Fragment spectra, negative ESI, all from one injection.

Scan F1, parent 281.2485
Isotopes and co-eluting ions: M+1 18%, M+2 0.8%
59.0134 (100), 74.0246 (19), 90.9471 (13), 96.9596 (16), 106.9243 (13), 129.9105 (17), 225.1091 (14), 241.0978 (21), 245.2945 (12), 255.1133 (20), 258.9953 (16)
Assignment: Ion formula probably C18H33O2-. Much of the strong signal is not assigned to this ion. Retention 65 s. Energy setting: 35.

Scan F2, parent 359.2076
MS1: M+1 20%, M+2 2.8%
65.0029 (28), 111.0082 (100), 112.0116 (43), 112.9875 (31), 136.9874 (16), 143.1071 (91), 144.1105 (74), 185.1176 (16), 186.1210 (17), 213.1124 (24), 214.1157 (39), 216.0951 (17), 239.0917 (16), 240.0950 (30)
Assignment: Main product ions: 213.1124 C11H17O4-, 185.1176 C10H17O3-, 143.1071 C8H15O2-, 112.9875 C4HO4-, 111.0082 C5H3O3-, 65.0029 C4HO-. [M-H]- of C18H32O7; a weak lead is CCCCCCOC(=O)CC(O)(CC(=O)OCCCCCC)C(=O)O or something close to it. Likely class: Carboxylic acids and derivatives. Retention 63 s. Energy setting: 35.
Candidates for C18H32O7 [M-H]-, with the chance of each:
- CCCCCCOC(=O)CC(O)(CC(=O)OCCCCCC)C(=O)O 29%
- 5-hexoxy-3-hexoxycarbonyl-3-hydroxy-5-oxopentanoic acid, CCCCCCOC(=O)CC(O)(CC(=O)O)C(=O)OCCCCCC 3%
- other 68%

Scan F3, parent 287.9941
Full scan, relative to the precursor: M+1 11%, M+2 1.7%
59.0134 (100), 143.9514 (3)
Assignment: Small ions: 59.0134 C2H3O2-. Tentative formulas, best first: C8H8N3O5P2- 0.14; C8H6N3O7S- 0.09. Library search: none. Retention 60 s. Energy setting: 35.

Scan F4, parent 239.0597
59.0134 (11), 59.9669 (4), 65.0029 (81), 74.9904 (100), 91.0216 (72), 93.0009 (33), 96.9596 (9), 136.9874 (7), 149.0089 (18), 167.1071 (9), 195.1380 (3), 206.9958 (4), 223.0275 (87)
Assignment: Mass differences fit C6H10O4 to 93.0009. Tentative formulas, best first: C8H15O6S- 0.83. The first would be C8H16O6S as [M-H]-. Under C8H15O6S-: peaks explained: 223.0275 C7H11O6S-, 91.0216 C3H7OS-, 74.9904 C2H3OS-, 65.0029 C4HO-. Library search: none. Retention 65 s. Energy setting: 35.

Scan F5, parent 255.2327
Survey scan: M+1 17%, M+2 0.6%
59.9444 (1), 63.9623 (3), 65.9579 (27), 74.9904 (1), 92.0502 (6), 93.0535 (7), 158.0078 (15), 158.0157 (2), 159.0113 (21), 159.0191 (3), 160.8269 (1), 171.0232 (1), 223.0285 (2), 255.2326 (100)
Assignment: The ion is C16H31O2-. Retention 65 s. Energy setting: 35.

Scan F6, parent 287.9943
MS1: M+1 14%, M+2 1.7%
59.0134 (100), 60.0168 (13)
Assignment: Small ions: 59.0134 C2H3O2-. Tentative formulas, best first: C8H8N3O5P2- 0.20. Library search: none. Retention 66 s. Energy setting: 35.

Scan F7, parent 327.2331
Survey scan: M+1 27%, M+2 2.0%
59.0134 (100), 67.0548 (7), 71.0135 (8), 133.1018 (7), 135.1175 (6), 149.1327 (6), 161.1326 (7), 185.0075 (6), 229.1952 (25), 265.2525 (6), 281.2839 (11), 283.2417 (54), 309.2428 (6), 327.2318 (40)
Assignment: Mass differences fit CO2 to 283.2417. Fragments: 283.2417 C21H31-, 229.1952 C17H25-, 71.0135 C3H3O2-, 59.0134 C2H3O2-. A weak lead: FA 22:6, C22H32O2, [M-H]-. Retention 66 s. Energy setting: 35.

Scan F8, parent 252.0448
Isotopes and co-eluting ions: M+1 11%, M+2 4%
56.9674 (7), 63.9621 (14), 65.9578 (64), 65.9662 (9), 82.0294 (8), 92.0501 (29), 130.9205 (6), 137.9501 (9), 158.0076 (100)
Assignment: Assigned ions: 92.0501 C6H6N-, 82.0294 C4H4NO-. C10H10N3O3S-; most likely C10H11N3O3S as [M-H]-. No structure assigned. Retention 64 s. Energy setting: 35.

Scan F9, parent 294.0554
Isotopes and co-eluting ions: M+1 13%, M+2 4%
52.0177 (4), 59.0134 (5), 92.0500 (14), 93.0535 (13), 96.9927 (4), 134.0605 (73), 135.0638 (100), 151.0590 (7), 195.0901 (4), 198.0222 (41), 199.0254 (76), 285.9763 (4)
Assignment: Fragments: 198.0222 C8H8NO3S-, 134.0605 C8H8NO-, 92.0500 C6H6N-. The ion is C12H12N3O4S-. Retention 64 s. Energy setting: 35.

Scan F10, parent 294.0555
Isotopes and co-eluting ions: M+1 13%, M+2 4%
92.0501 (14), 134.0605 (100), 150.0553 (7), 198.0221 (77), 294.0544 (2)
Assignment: Assigned ions: 198.0221 C8H8NO3S-, 134.0605 C8H8NO-. Tentatively Acetyl-sulfamethoxazole, CC(=O)Nc1ccc(S(=O)(=O)Nc2cc(C)on2)cc1 (C12H13N3O4S, [M-H]-). Retention 63 s. Energy setting: 35.
Candidates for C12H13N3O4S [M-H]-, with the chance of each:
- Acetyl-sulfamethoxazole, CC(=O)Nc1ccc(S(=O)(=O)Nc2cc(C)on2)cc1 53%
- other 47%

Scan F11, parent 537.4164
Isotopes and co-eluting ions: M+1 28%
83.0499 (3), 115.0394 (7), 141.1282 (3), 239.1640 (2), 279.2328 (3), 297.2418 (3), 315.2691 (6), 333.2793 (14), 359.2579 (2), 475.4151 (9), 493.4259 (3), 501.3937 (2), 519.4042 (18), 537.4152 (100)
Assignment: Mass differences fit H2O to 519.4042, 2 H2O to 501.3937. Fragment formulas: 519.4042 C32H55O5-, 297.2418 C18H33O3-, 115.0394 C5H7O3-. C32H57O6-; most likely C32H58O6 as [M-H]-. No structure assigned. Retention 64 s. Energy setting: 35.

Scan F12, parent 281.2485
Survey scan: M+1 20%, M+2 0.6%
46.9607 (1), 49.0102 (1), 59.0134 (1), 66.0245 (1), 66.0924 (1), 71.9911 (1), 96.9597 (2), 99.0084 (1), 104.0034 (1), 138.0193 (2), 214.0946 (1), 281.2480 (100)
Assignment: Ion formula probably C18H33O2-. Possibly formed in the source. Retention 64 s. Energy setting: 35.

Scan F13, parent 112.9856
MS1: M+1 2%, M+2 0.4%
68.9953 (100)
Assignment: Mass differences fit CO2 to 68.9953. [M-H]- of C2HF3O2; a weak lead is Trifluoroacetic acid, O=C(O)C(F)(F)F or something close to it. Retention 64 s. Energy setting: 35.
Candidates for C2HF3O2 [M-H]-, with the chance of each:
- Trifluoroacetic acid, O=C(O)C(F)(F)F 49%
- other 51%

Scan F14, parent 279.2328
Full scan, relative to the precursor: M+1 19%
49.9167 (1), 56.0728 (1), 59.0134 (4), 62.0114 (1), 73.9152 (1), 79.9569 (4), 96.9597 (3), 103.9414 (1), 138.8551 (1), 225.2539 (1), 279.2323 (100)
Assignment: Ion formula probably C18H31O2-. Retention 64 s. Energy setting: 35.

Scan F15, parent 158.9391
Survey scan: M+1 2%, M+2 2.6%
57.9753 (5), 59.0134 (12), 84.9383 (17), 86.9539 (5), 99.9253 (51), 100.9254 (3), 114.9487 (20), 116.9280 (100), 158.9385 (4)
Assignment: Likely inorganic or metal-containing ion. Retention 65 s. Energy setting: 35.

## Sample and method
Sample origin: Homo sapiens
Mass spectrometer: Thermo Orbitrap Fusion Lumos Tribrid
Preparation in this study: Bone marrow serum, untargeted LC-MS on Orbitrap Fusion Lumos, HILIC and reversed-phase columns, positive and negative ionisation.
Sample metadata: material: bone marrow serum; treatment: CD19 CAR T cell therapy; clinical group: leukemia, long-term responder to CD19 CAR T therapy; method: HILIC negative; time: day 28 after CAR T infusion
Project: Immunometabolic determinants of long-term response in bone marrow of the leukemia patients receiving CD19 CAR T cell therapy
